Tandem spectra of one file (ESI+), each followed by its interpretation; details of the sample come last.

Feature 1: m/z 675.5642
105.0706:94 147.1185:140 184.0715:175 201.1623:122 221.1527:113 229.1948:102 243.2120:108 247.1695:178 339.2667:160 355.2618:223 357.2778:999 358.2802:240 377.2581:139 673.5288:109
Ion C42H75O6+, likely [M+H]+ of C42H74O6; structure open. This scan alone may not settle the call. Estimated probability 0.81. Eluted at 897 s.
Peak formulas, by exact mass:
357.2778 C24H37O2+
355.2618 C24H35O2+
247.1695 C16H23O2+
243.2120 C18H27+
229.1948 C17H25+
105.0706 C8H9+
Structure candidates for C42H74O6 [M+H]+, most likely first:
7% CCCCCCC(O)CCCCCCCCCCC(=O)OC1CCC2(C)C(CCC3C2CC(O)C2(C)C(C(C)CCC(=O)O)CCC32)C1 (in silico)
5% CCCCCCC(O)CCCCCCCCCCC(=O)OC1CCC2(C)C(C1)CC(O)C1C2CCC2(C)C(C(C)CCC(=O)O)CCC12 (in silico)
88% other

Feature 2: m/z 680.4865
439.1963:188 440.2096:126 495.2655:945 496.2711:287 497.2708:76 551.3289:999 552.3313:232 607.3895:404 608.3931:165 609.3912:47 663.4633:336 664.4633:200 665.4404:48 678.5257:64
Likely Tris(2,4-di-tert-butylphenyl)phosphate, CC(C)(C)c1ccc(OP(=O)(Oc2ccc(C(C)(C)C)cc2C(C)(C)C)Oc2ccc(C(C)(C)C)cc2C(C)(C)C)c(C(C)(C)C)c1 (C42H63O4P, [M+NH4]+). Estimated probability 0.80. Eluted at 910 s.
Peak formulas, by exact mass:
664.4633 C42H65O4P+•
607.3895 C38H56O4P+ (C4H11N lost)
551.3289 C34H48O4P+
495.2655 C30H40O4P+
440.2096 C26H33O4P+•
Structure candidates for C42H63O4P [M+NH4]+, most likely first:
80% Tris(2,4-di-tert-butylphenyl)phosphate, CC(C)(C)c1ccc(OP(=O)(Oc2ccc(C(C)(C)C)cc2C(C)(C)C)Oc2ccc(C(C)(C)C)cc2C(C)(C)C)c(C(C)(C)C)c1
20% other

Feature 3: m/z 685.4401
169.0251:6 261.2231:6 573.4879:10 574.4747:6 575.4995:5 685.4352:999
The ion is C42H63NaO4P+. This ion alone may not settle the call. Eluted at 911 s.

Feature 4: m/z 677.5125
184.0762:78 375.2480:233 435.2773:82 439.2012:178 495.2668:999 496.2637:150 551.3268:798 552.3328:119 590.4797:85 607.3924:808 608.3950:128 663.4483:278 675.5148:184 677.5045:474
The ion is C37H70N2NaO7+. This ion alone may not settle the call. Some main peaks are unassigned, so the spectrum may be mixed. Eluted at 916 s.

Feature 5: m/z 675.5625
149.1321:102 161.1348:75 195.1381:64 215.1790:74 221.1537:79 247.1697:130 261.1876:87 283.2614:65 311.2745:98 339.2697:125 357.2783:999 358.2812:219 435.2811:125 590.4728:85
Ion C42H75O6+, likely [M+H]+ of C42H74O6; structure open. Likely class: Steroids and steroid derivatives. Estimated probability 0.86. Eluted at 919 s.
Peak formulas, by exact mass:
357.2783 C24H37O2+
339.2697 C24H35O+
311.2745 C23H35+
247.1697 C16H23O2+
221.1537 C14H21O2+
215.1790 C16H23+
195.1381 C12H19O2+
149.1321 C11H17+
Structure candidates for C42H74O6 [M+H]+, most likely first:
8% CCCCCCC(O)CCCCCCCCCCC(=O)OC1CCC2(C)C(CCC3C2CC(O)C2(C)C(C(C)CCC(=O)O)CCC32)C1 (in silico)
6% CCCCCCC(O)CCCCCCCCCCC(=O)OC1CCC2(C)C(C1)CC(O)C1C2CCC2(C)C(C(C)CCC(=O)O)CCC12 (in silico)
86% other

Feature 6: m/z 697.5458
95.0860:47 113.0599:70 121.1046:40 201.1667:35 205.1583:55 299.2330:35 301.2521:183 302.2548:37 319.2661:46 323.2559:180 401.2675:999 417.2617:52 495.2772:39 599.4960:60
Best ion formula, uncertain: C42H74NaO6+. This ion alone may not settle the call. Estimated probability 0.61. Eluted at 923 s.
Peak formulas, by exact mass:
417.2617 C23H38NaO5+
323.2559 C18H36NaO3+
205.1583 C14H21O+
113.0599 C6H9O2+
95.0860 C7H11+

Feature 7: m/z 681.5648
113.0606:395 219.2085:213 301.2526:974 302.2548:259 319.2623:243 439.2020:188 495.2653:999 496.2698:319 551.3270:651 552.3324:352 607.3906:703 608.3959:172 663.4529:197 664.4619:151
Small ions: 113.0606 C6H9O2+. Eluted at 924 s.

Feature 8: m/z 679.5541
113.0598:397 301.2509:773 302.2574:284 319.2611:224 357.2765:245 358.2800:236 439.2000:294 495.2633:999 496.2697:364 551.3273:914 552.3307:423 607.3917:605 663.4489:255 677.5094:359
Small ions: 113.0598 C6H9O2+. Eluted at 924 s.

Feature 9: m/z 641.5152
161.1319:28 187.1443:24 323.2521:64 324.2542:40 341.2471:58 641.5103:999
Best ion formula, uncertain: C36H69N2O7+. This ion alone may not settle the call. Estimated probability 0.65. Eluted at 924 s.
Peak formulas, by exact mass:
641.5103 C36H69N2O7+ (precursor)
341.2471 C23H33O2+
324.2542 C19H34NO3+
187.1443 C9H19N2O2+
161.1319 C12H17+

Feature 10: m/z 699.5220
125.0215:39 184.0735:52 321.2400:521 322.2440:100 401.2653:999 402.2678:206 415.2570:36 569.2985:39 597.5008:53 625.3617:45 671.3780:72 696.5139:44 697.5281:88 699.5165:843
Best ion formula, uncertain: C41H72NaO7+. This scan alone may not settle the call. Estimated probability 0.77. Eluted at 931 s.
Peak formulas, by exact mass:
699.5165 C41H72NaO7+ (precursor)
401.2653 C23H38NaO4+
321.2400 C18H34NaO3+

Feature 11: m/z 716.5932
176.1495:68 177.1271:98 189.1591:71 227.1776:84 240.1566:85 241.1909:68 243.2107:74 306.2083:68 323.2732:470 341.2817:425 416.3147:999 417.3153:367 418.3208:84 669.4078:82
Unknown. Eluted at 931 s.

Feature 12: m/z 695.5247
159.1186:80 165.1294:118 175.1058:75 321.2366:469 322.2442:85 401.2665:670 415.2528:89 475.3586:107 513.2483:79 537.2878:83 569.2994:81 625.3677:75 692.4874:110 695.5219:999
The ion is C42H72NaO6+. This ion alone may not settle the call. Eluted at 932 s.

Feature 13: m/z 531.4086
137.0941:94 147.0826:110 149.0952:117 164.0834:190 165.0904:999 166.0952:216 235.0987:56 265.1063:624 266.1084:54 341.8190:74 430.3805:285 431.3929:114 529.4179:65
Tentatively vitamin e succinate, Cc1c(C)c2c(c(C)c1OC(=O)CCC(=O)O)CCC(C)(CCCC(C)CCCC(C)CCCC(C)C)O2 or a related isomer (C33H54O5, [M+H]+). Estimated probability 0.68. Eluted at 934 s.
Peak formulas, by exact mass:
430.3805 C29H50O2+•
265.1063 C14H17O5+
165.0904 C10H13O2+
164.0834 C10H12O2+•
Structure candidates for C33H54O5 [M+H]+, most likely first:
68% vitamin e succinate, Cc1c(C)c2c(c(C)c1OC(=O)CCC(=O)O)CCC(C)(CCCC(C)CCCC(C)CCCC(C)C)O2
9% C=CC(O)OC(=O)Oc1c(C)c(C)c2c(c1C)CCC(C)(CCCC(C)CCCC(C)CCCC(C)C)O2
7% COC(=O)CC(=O)Oc1c(C)c(C)c2c(c1C)CCC(C)(CCCC(C)CCCC(C)CCCC(C)C)O2
5% Cc1c(C)c(OC(=O)CCC(=O)O)c(C)c2c1CCC(C)(CCCC(C)CCCC(C)CCCC(C)C)O2
11% other

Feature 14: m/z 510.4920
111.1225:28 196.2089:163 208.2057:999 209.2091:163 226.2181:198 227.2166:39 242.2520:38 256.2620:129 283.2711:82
Tentatively the lipid Cer 32:1;O2 (C32H63NO3, [M+H]+). This scan alone may not settle the call. Estimated probability 0.55. Eluted at 934 s.
Peak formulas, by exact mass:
208.2057 C14H26N+

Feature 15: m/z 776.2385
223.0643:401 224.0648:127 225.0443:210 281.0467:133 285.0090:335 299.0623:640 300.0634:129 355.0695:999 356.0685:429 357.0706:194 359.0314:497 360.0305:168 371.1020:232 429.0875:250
Likely siloxane background ion. Estimated probability 0.95. Eluted at 941 s.

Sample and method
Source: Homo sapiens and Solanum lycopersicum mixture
Acquired on: maXis
Study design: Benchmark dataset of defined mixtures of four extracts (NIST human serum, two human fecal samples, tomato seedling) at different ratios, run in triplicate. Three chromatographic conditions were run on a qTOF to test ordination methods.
This injection: material: mixture of human serum (NIST SRM 1950), human fecal extracts and tomato seedling extract; serum percent: 50; extract: 70/30 methanol/water, SPE Oasis HLB
Project: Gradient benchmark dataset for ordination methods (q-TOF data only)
